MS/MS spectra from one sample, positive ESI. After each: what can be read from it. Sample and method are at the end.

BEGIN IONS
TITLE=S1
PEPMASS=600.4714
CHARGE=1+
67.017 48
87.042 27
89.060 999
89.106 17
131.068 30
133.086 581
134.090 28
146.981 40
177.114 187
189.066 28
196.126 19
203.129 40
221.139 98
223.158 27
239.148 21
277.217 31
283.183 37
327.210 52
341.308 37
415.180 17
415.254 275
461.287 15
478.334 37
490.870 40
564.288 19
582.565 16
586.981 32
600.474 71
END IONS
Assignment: Likely Polidocanol, CCCCCCCCCCCCOCCOCCOCCOCCOCCOCCOCCOCCOCCO or a close isomer (C30H62O10, [M+NH4]+). It comes off at 17.4 min.
Candidates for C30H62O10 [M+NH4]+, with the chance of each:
- Polidocanol, CCCCCCCCCCCCOCCOCCOCCOCCOCCOCCOCCOCCOCCO (84%)
- not listed (16%)

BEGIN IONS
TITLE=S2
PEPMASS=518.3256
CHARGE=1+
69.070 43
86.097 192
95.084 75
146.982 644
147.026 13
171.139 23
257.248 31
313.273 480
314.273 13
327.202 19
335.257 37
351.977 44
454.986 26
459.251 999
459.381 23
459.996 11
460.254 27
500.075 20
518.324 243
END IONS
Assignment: A weak lead: LPC 16:0, C24H50NO7P, [M+Na]+. It comes off at 17.4 min.

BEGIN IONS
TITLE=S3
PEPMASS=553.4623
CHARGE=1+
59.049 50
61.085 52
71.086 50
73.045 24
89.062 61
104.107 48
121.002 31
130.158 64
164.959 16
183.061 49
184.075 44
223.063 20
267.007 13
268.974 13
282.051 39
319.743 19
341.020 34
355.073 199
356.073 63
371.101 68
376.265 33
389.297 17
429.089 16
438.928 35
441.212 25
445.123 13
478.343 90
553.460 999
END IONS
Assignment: Ion formula C35H62NaO3+; adduct and structure open. Another ion of the same compound would help confirm this. It comes off at 17.4 min.

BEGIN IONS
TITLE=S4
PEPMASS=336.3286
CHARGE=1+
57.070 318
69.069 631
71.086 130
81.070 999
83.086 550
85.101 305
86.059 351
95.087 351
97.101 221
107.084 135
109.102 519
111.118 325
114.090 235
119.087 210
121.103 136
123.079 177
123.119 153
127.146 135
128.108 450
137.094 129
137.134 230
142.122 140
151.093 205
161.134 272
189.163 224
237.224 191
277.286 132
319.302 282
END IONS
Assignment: Ion formula C22H42NO+; adduct and structure open. It comes off at 17.5 min.

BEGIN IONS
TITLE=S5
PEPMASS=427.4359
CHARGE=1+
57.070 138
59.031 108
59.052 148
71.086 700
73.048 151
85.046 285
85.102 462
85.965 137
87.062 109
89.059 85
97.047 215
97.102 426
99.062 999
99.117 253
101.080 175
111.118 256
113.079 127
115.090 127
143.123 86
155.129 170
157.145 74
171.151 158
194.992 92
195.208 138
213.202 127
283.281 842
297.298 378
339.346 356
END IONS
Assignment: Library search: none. No formula scored well. It comes off at 17.5 min.

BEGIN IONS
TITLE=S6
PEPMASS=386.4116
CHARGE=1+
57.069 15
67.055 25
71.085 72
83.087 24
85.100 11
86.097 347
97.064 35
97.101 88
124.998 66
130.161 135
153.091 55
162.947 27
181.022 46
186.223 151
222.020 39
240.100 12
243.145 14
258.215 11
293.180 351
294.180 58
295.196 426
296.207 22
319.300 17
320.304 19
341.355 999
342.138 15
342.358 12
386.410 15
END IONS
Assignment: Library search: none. No formula scored well. It comes off at 17.5 min.

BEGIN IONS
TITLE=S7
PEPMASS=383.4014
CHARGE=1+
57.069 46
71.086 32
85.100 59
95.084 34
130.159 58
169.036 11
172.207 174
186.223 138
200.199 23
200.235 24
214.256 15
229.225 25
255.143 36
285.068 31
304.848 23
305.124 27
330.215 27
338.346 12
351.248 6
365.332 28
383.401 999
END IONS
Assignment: Ion formula probably C24H51N2O+. It comes off at 17.5 min.

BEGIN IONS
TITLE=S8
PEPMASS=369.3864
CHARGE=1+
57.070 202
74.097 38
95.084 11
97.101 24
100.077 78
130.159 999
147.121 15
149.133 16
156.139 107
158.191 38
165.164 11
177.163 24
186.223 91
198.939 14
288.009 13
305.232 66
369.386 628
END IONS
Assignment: Likely formula C23H48N2O ([M+H]+, ion C23H49N2O+). Likely class: Organic carbonic acids and derivatives. It comes off at 17.6 min.
Candidates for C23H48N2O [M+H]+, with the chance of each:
- CCCCCCCCCCCCCCNC(=O)N(CCCC)CCCC (in silico) (14%)
- not listed (86%)

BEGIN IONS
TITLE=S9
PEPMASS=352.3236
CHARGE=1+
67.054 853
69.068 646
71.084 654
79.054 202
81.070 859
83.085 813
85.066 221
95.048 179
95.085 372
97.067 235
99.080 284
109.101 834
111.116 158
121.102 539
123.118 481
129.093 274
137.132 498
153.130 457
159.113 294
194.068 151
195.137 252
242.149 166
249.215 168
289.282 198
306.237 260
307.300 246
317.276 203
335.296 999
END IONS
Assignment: Ion formula probably C22H42NO2+. It comes off at 17.6 min.

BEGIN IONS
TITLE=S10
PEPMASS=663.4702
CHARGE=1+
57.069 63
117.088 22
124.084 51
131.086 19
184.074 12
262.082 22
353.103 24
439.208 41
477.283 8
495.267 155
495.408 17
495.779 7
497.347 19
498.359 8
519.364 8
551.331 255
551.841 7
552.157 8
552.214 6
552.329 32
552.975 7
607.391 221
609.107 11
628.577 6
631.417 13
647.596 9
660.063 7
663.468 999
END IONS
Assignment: Ion formula probably C33H68NaO11+. Another ion of the same compound would help confirm this. It comes off at 17.7 min.

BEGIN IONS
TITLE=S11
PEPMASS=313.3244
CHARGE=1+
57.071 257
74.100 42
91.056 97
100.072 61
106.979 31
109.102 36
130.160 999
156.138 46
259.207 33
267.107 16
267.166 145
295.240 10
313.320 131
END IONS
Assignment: Ion formula probably C19H41N2O+. This scan alone may not settle the call. It comes off at 17.8 min.
Candidates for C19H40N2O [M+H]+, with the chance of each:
- 1-decyl-3-octylurea, CCCCCCCCCCNC(=O)NCCCCCCCC (23%)
- not listed (77%)

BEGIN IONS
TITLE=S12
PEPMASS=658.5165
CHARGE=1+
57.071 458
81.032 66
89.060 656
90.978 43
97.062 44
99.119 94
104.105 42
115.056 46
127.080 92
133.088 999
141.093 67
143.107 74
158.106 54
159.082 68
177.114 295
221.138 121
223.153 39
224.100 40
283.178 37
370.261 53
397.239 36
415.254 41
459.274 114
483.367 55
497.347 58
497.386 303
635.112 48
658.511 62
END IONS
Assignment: Ion formula probably C33H72NO11+. This scan alone may not settle the call. It comes off at 17.8 min.
Candidates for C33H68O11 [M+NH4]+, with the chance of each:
- C13-Alcohol-10-ethoxylate, CCCCCCCCCCCCCOCCOCCOCCOCCOCCOCCOCCOCCOCCOCCO (20%)
- not listed (80%)

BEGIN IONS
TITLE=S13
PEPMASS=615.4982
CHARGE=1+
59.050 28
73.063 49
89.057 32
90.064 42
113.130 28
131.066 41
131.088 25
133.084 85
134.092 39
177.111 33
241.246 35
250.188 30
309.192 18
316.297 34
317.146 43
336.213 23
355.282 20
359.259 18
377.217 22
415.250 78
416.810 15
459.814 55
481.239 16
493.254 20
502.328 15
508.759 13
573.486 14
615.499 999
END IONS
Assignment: Ion formula probably C37H68NaO5+. This spectrum alone may not be enough to confirm it. It comes off at 17.9 min.

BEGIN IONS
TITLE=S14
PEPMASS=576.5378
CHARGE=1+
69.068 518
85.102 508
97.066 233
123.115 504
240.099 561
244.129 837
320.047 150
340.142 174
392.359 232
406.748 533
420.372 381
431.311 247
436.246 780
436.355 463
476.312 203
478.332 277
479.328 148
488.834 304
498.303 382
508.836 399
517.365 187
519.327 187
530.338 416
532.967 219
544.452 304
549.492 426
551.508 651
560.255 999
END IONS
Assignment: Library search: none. No formula scored well. It comes off at 18.0 min.

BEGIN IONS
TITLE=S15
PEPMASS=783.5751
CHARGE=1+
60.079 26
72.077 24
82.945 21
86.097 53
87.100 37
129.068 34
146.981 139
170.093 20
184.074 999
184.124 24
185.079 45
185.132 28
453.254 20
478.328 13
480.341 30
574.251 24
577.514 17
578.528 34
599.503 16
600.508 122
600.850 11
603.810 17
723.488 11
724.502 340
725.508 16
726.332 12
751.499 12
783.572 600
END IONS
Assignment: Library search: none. No formula scored well. Mass differences fit C3H9N to 724.502. It comes off at 18.0 min.

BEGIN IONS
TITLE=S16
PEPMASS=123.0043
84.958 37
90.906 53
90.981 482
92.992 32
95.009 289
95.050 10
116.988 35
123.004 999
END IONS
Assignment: Likely inorganic or metal-containing ion. It comes off at 18.1 min.

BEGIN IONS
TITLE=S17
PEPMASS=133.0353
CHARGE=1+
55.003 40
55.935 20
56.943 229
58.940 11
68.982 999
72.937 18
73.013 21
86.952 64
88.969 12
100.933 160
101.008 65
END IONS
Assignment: Reads as magnesium adduct ion (MgC3H9O4+). It comes off at 18.1 min.

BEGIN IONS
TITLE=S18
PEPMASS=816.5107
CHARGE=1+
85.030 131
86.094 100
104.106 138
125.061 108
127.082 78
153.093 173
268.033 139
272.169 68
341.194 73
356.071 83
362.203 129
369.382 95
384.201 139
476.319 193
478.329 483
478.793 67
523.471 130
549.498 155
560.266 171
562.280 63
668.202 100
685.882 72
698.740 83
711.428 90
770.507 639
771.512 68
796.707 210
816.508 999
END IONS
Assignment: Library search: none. No formula scored well. Mass differences fit CH2O2 to 770.507. It comes off at 18.1 min.

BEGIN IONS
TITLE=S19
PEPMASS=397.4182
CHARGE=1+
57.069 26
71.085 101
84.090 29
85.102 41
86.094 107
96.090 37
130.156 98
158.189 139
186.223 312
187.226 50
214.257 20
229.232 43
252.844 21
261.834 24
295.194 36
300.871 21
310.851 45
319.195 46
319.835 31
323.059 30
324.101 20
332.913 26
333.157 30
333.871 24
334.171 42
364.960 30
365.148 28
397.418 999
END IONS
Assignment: Ion formula C25H53N2O+; adduct and structure open. This scan alone may not settle the call. It comes off at 18.1 min.

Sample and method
Species: Mus musculus
Instrument: 6545 Q-TOF LC/MS
Preparation in this study: BALF extracted with chloroform-methanol-water (1:3:1); LC-MS/MS on Agilent 6545 Q-TOF, Poroshell 120 SB-C18 column (2.1 x 100 mm, 2.7 um), positive electrospray.
Study design: Bronchoalveolar lavage fluid from mice with or without induced acute respiratory distress syndrome was analysed by untargeted metabolomics. ARDS mice were treated with engineered extracellular vesicles carrying IL-10 or IL-4, and compared with sham-treated and LPS-only mice and with healthy controls.
Treatment: IL-4 engineered extracellular vesicles
Material: bronchoalveolar lavage fluid
Health: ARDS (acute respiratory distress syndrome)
Extract: chloroform-methanol-water (1:3:1)
Latitude and longitude as deposited: 40.00 N, 83.02 W
Study: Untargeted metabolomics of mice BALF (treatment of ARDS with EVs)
